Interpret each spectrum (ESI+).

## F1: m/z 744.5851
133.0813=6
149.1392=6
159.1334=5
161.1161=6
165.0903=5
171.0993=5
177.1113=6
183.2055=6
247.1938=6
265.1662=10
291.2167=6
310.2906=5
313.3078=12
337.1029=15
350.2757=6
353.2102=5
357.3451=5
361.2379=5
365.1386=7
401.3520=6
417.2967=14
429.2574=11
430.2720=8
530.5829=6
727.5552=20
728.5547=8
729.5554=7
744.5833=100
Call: Ion formula C38H82NO12+; adduct and structure open. Likely class: Organooxygen compounds. This scan alone may not settle the call. (p = 0.92). Observed at 473 s.
Peak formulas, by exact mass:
- 744.5833 C38H82NO12+ precursor
- 728.5547 C37H78NO12+ (CH4 lost)
- 727.5552 C38H79O12+ (NH3 lost)
- 353.2102 C23H29O3+
- 313.3078 C20H41O2+
- 291.2167 C15H31O5+
- 177.1113 C8H17O4+
- 171.0993 C9H15O3+
- 165.0903 C10H13O2+
- 161.1161 C8H17O3+

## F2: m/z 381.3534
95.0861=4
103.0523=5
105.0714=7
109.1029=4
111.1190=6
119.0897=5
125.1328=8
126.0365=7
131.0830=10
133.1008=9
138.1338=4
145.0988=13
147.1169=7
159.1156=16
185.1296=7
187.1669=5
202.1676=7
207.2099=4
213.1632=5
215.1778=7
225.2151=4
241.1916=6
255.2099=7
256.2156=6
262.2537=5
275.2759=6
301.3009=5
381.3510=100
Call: Tentative composition C28H45+. This scan alone may not settle the call. Observed at 492 s.

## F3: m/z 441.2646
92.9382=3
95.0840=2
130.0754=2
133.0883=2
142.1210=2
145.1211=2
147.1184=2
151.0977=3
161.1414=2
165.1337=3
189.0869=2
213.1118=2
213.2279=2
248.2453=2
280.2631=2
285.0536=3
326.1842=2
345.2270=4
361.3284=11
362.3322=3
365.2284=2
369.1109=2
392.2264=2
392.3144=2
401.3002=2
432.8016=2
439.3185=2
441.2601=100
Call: Tentative composition C25H38NaO5+. This ion alone may not settle the call. Observed at 474 s.

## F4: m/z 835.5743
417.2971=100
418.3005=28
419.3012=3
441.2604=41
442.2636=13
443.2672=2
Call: Tentative composition C42H84NaO14+. This ion alone may not settle the call. (p = 0.70). Observed at 477 s.

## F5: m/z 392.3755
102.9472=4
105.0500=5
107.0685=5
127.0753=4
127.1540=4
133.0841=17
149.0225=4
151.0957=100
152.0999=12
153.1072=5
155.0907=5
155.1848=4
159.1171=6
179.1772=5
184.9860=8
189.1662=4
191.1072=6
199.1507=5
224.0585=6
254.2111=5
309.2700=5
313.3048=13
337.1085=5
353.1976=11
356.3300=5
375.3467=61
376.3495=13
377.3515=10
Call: Ion C22H50NO4+, likely [M+NH4]+ of C22H46O4; structure open. (p = 0.73). Observed at 483 s.
Structure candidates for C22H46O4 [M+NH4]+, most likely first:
- 2-[2-(2-hexadecoxyethoxy)ethoxy]ethanol, CCCCCCCCCCCCCCCCOCCOCCOCCO 38%
- none of these 62%
Peak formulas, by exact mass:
- 375.3467 C22H47O4+ (NH3 lost)
- 313.3048 C20H41O2+ (C2H9NO2 lost)
- 179.1772 C13H23+
- 151.0957 C6H15O4+
- 127.0753 C7H11O2+
- 107.0685 C4H11O3+

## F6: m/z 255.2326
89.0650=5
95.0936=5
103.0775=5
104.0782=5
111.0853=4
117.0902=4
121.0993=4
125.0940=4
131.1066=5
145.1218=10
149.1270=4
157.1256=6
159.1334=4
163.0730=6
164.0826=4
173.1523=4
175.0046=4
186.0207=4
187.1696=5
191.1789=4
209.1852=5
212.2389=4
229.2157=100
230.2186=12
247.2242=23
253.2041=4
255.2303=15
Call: A weak lead: FA 14:1 ethyl ester, C16H30O2, [M+H]+. (p = 0.57). Observed at 497 s.
Peak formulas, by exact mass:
- 255.2303 C16H31O2+ precursor
- 229.2157 C14H29O2+ (C2H2 lost)
- 191.1789 C14H23+ (C2H8O2 lost)
- 187.1696 C11H23O2+ (C5H8 lost)
- 173.1523 C10H21O2+ (C6H10 lost)
- 145.1218 C8H17O2+
- 131.1066 C7H15O2+
- 125.0940 C8H13O+
- 121.0993 C9H13+

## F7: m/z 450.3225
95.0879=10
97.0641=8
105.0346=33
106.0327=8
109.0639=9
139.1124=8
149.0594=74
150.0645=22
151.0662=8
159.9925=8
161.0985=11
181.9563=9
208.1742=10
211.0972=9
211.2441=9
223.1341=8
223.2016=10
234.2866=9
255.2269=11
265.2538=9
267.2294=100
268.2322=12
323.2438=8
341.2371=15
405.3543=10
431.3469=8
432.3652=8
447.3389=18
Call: Ion C26H44NO5+, likely [M+NH4]+ of C26H40O5; structure open. This scan alone may not settle the call. (p = 0.80). Observed at 494 s.
Peak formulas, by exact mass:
- 267.2294 C17H31O2+
- 265.2538 C18H33O+
- 211.0972 C11H15O4+
- 149.0594 C9H9O2+
- 139.1124 C9H15O+
- 109.0639 C7H9O+
- 105.0346 C7H5O+
- 97.0641 C6H9O+

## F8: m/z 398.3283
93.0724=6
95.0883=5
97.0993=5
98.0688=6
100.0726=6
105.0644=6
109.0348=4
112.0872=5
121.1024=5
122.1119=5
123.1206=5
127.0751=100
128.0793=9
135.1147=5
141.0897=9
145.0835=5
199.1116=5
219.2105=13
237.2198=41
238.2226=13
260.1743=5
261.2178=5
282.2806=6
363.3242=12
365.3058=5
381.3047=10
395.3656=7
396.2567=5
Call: Tentative composition C23H44NO4+. (p = 0.62). Observed at 472 s.
Peak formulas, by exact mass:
- 282.2806 C18H36NO+
- 237.2198 C16H29O+
- 219.2105 C16H27+
- 199.1116 C14H15O+
- 145.0835 C7H13O3+
- 141.0897 C8H13O2+
- 135.1147 C10H15+
- 127.0751 C7H11O2+
- 121.1024 C9H13+
- 97.0993 C7H13+

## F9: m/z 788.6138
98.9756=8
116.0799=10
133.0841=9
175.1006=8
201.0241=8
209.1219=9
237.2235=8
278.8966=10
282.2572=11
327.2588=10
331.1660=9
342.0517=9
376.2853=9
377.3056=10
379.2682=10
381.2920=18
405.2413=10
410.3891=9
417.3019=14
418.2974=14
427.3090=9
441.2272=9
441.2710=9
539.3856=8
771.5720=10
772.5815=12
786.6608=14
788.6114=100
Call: Tentative composition C40H86NO13+. This scan alone may not settle the call. Observed at 472 s.

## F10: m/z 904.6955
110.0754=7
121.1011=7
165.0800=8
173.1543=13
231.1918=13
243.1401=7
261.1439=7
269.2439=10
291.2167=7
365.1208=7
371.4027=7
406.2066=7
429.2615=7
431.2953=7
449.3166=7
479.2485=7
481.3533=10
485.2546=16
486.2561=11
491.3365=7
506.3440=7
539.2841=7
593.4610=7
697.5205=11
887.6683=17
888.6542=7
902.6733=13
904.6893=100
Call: Tentative composition C46H98NO15+. This ion alone may not settle the call. (p = 0.69). Observed at 473 s.
Peak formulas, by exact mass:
- 904.6893 C46H98NO15+ precursor
- 888.6542 C45H94NO15+ (CH4 lost)
- 887.6683 C46H95O15+ (NH3 lost)
- 491.3365 C29H47O6+
- 481.3533 C28H49O6+
- 479.2485 C22H39O11+
- 449.3166 C34H41+
- 429.2615 C26H37O5+
- 406.2066 C18H32NO9+
- 291.2167 C15H31O5+
- 269.2439 C17H33O2+
- 231.1918 C13H27O3+
- 173.1543 C10H21O2+
- 121.1011 C9H13+

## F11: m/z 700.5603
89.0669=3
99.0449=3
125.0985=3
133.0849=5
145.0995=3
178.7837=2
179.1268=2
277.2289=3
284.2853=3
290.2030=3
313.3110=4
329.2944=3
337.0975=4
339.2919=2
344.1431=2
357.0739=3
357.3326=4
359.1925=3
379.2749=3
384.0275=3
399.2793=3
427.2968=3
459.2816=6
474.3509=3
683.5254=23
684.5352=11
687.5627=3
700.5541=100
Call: Tentative composition C36H78NO11+. This scan alone may not settle the call. Observed at 474 s.

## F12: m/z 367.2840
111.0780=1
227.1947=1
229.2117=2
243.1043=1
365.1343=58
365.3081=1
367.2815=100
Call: Tentative composition C20H40NaO4+. This ion alone may not settle the call. Observed at 482 s.

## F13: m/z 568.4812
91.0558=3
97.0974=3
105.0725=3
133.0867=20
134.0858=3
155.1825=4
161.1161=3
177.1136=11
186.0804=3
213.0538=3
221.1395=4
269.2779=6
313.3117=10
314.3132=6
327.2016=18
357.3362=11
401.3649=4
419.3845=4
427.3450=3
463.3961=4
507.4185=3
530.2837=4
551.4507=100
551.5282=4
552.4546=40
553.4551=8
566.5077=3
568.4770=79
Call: [M+NH4]+ of C30H62O8; a weak lead is CCCCCCCCCCCCCCCCOCCOCCOCCOCCOCCOCCOCCO or something close to it. Likely class: Organooxygen compounds. (p = 0.53). Observed at 479 s.
Structure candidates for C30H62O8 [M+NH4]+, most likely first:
- CCCCCCCCCCCCCCCCOCCOCCOCCOCCOCCOCCOCCO 53%
- CCCCCCCCC(CCCCCC)COCCOCCOCCOCCOCCOCCOCCO 4%
- none of these 43%
Peak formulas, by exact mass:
- 568.4770 C30H66NO8+ precursor
- 551.4507 C30H63O8+ (NH3 lost)
- 463.3961 C26H55O6+
- 327.2016 C14H31O8+

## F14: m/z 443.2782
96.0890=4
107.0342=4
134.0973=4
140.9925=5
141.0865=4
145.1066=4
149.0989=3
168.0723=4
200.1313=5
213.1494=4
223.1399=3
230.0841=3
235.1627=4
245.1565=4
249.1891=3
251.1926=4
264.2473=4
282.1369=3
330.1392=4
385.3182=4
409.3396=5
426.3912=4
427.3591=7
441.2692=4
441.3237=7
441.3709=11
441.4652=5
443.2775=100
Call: Tentative composition C25H40NaO5+. This ion alone may not settle the call. Observed at 490 s.

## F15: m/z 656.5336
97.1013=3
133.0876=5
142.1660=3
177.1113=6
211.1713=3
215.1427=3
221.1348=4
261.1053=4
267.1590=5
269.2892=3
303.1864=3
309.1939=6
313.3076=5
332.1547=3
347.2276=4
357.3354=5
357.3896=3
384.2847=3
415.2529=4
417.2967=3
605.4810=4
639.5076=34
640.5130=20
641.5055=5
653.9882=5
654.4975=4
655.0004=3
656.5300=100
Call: Ion C34H74NO10+, likely [M+NH4]+ of C34H70O10; structure open. This scan alone may not settle the call. (p = 0.76). Observed at 476 s.
Structure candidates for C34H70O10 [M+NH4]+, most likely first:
- CCCCCCCCCCCCCCCCOCCOCCOCCOCCOCCOCCOCCOCCOCCO 37%
- none of these 63%
Peak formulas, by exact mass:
- 656.5300 C34H74NO10+ precursor
- 639.5076 C34H71O10+ (NH3 lost)
- 415.2529 C18H39O10+
- 357.3354 C22H45O3+
- 332.1547 C11H26NO10+
- 313.3076 C20H41O2+
- 267.1590 C15H23O4+
- 221.1348 C10H21O5+
- 215.1427 C15H19O+
- 97.1013 C7H13+

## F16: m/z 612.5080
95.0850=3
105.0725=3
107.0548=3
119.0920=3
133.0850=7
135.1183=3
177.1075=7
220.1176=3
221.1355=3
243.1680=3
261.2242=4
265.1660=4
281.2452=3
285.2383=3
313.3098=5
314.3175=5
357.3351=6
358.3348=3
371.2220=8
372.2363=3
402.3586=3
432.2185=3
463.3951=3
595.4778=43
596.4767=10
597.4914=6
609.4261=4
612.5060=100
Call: Tentative composition C32H70NO9+. This ion alone may not settle the call. (p = 0.57). Observed at 478 s.
Peak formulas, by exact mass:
- 612.5060 C32H70NO9+ precursor
- 596.4767 C31H66NO9+ (CH4 lost)
- 595.4778 C32H67O9+ (NH3 lost)
- 463.3951 C26H55O6+
- 371.2220 C16H35O9+
- 313.3098 C20H41O2+
- 285.2383 C17H33O3+
- 281.2452 C18H33O2+
- 220.1176 C9H18NO5+
- 95.0850 C7H11+

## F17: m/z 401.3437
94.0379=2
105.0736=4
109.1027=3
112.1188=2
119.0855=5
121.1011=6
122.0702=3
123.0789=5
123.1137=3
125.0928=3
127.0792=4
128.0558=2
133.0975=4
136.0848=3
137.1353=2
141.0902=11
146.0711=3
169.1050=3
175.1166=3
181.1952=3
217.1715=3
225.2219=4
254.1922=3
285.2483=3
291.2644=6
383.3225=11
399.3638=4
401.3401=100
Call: Tentative composition C27H45O2+. This scan alone may not settle the call. Observed at 490 s.

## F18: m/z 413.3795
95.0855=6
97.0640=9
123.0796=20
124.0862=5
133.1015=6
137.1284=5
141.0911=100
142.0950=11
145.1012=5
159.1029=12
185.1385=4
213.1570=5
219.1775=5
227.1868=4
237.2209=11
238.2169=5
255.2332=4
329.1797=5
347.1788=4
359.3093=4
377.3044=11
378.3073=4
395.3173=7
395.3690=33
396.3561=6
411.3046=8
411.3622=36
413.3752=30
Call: Tentative composition C29H49O+. This scan alone may not settle the call. Observed at 476 s.

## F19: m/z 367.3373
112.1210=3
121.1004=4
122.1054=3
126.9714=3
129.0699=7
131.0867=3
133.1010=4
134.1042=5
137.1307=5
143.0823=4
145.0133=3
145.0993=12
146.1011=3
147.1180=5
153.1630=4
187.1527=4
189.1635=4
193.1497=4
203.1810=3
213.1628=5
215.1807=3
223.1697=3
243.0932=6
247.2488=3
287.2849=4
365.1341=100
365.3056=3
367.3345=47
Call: Tentative composition C27H43+. This scan alone may not settle the call. Observed at 479 s.

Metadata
Organism or sample type: Homo sapiens
Instrument: maXis
Preparation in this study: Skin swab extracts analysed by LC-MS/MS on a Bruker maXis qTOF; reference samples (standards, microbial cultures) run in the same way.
Material: skin swab
Study: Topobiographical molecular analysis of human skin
